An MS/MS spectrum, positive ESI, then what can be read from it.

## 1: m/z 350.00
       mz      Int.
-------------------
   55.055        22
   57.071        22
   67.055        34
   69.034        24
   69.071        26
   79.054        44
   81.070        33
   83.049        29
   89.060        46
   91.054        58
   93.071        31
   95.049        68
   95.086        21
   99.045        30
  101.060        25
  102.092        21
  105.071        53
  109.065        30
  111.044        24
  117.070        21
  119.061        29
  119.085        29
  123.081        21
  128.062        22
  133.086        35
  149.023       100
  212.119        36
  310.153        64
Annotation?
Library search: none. No confident formula. Fragments with one fitting formula: 119.085 C9H11+, 119.061 C7H7N2+, 117.070 C9H9+, 111.044 C6H7O2+, 109.065 C7H9O+, 101.060 C5H9O2+, 95.049 C6H7O+, 91.054 C7H7+, 89.060 C4H9O2+, 83.049 C5H7O+, 81.070 C6H9+, 79.054 C6H7+. Often a marker: 91.054 (benzyl or tropylium), 89.060 (polyethylene glycol unit); isomers are possible. Retention time: 5.5 min.

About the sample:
Organism listed for the study: Water
This injection: method: in-house method, reversed-phase LC-HRMS; material: river water passive sampler extract
MassIVE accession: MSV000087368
